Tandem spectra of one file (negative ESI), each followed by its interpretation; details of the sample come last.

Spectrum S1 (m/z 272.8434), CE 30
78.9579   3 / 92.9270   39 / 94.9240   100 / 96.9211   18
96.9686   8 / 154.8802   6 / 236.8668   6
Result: Reads as inorganic or metal-containing ion. It comes off at 0.9 min.

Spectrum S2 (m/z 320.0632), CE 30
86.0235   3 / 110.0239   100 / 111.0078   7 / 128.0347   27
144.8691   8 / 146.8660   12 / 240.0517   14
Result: No formula scored well. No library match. It comes off at 0.9 min.

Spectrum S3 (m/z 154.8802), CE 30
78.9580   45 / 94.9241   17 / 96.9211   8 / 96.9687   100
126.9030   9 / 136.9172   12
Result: Reads as inorganic or metal-containing ion. The spectrum may be mixed. It comes off at 0.9 min.

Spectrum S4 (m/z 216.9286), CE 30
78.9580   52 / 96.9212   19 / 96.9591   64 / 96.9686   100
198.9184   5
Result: Reads as inorganic or metal-containing ion. It comes off at 0.9 min.

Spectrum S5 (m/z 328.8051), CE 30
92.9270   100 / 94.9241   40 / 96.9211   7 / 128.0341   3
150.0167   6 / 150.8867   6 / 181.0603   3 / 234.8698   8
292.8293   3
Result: Reads as inorganic or metal-containing ion. The spectrum may be mixed. It comes off at 0.9 min.

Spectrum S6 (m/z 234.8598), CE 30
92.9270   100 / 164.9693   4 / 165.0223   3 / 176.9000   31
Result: Reads as inorganic or metal-containing ion. It comes off at 1.0 min.

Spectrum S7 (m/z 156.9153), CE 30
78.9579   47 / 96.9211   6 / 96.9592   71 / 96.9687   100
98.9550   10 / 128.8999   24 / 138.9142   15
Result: Reads as inorganic or metal-containing ion. The spectrum may be mixed. It comes off at 1.0 min.

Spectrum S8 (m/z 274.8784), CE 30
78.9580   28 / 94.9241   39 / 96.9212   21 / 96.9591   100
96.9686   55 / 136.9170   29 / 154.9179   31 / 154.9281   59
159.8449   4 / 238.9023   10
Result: Reads as inorganic or metal-containing ion. The spectrum may be mixed. It comes off at 1.0 min.

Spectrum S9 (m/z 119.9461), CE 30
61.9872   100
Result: Reads as inorganic or metal-containing ion. It comes off at 1.1 min.

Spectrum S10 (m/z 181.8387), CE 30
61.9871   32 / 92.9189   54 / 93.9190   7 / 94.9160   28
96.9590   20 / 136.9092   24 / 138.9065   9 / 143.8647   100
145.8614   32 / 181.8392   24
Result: Reads as inorganic or metal-containing ion. It comes off at 1.2 min.

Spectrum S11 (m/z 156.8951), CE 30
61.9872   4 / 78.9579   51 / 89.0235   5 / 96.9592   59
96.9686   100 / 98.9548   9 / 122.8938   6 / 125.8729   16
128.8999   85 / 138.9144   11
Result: Reads as inorganic or metal-containing ion. The spectrum may be mixed. It comes off at 1.2 min.

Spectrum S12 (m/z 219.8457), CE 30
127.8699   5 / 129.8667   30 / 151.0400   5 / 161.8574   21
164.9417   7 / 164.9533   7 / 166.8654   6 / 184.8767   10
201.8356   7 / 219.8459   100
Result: Reads as inorganic or metal-containing ion. It comes off at 1.5 min.

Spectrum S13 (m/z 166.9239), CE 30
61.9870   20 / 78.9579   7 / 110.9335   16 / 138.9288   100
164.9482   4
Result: Reads as inorganic or metal-containing ion. It comes off at 1.6 min.

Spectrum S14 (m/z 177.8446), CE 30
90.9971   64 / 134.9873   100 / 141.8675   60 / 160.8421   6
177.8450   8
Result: Reads as inorganic or metal-containing ion. It comes off at 1.6 min.

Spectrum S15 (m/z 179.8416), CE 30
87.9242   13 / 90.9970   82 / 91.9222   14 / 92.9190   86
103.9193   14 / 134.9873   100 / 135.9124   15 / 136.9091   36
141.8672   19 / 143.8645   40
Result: Reads as inorganic or metal-containing ion. The spectrum may be mixed. It comes off at 1.6 min.

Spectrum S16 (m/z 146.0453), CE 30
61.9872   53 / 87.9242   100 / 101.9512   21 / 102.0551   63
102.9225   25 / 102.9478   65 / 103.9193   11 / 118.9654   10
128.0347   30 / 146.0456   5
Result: Best ion formula, uncertain: C5H8NO4-. The call may need more than this one scan. Some main peaks are unassigned, so the spectrum may be mixed. The spectrum may be mixed. It comes off at 1.6 min.

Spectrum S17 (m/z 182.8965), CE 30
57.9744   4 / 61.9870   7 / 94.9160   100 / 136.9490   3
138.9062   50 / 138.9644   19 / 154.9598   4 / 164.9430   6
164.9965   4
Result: Reads as inorganic or metal-containing ion. It comes off at 1.7 min.

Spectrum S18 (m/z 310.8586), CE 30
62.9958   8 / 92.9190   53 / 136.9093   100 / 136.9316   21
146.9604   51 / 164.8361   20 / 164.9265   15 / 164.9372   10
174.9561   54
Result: Reads as inorganic or metal-containing ion. It comes off at 1.7 min.

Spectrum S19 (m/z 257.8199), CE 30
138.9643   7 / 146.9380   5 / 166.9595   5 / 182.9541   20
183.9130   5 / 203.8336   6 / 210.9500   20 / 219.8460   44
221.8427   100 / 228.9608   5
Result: Reads as inorganic or metal-containing ion. It comes off at 1.7 min.

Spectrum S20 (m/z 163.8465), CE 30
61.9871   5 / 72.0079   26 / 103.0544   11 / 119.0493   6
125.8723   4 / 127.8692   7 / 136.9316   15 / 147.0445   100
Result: Reads as inorganic or metal-containing ion. This scan alone may not settle the call. The spectrum may be mixed. It comes off at 1.7 min.

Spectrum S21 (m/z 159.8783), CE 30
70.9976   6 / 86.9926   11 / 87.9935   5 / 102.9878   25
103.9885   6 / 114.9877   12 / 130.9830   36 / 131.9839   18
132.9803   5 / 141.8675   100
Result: Reads as inorganic or metal-containing ion. It comes off at 2.0 min.

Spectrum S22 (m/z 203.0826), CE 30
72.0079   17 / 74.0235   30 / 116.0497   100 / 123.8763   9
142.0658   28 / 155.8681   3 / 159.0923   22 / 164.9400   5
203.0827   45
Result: Best ion formula, uncertain: C11H11N2O2-. The call may need more than this one scan. It comes off at 2.0 min.

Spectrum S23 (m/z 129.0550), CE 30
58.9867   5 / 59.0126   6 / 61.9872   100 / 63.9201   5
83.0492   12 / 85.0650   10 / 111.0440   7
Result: Best ion formula, uncertain: C6H9O3-. Some main peaks are unassigned, so the spectrum may be mixed. The spectrum may be mixed. It comes off at 2.5 min.

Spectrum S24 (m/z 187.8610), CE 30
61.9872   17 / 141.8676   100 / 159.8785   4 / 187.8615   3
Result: Reads as inorganic or metal-containing ion. It comes off at 2.7 min.

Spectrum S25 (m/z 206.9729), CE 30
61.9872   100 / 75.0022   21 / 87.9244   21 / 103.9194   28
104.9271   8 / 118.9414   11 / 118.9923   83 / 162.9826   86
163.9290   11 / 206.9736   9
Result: Reads as inorganic or metal-containing ion. It comes off at 2.7 min.

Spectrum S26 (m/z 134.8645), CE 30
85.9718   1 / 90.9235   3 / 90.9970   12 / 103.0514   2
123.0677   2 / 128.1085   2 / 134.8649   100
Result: No formula scored well. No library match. It comes off at 2.9 min.

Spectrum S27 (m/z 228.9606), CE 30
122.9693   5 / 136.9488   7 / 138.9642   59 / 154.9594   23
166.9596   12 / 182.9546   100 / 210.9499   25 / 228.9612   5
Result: Reads as inorganic or metal-containing ion. It comes off at 3.0 min.

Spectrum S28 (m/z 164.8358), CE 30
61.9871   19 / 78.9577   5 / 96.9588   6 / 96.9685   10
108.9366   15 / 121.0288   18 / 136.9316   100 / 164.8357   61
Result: Reads as inorganic or metal-containing ion. The spectrum may be mixed. It comes off at 3.0 min.

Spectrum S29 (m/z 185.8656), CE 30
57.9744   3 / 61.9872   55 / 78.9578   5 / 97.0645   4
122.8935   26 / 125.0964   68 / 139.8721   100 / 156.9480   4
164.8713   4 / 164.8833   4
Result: Reads as inorganic or metal-containing ion. It comes off at 3.2 min.

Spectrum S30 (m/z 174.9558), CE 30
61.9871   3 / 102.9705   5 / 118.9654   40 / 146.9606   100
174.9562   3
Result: Reads as inorganic or metal-containing ion. It comes off at 3.3 min.

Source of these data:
Organism: Homo sapiens
Mass spectrometer: Thermo Q Exactive Orbitrap
Strain: T24 bladder cancer cell line
Method: negative mode, reversed phase
Material: cultured cells
Time: 24 h
Sample metadata: treatment: Hypoxia plus glucose restriction; chromatography: Reversed phase; Acquity UPLC HSS T3 (150 x 2.1mm,1.8um)
Project: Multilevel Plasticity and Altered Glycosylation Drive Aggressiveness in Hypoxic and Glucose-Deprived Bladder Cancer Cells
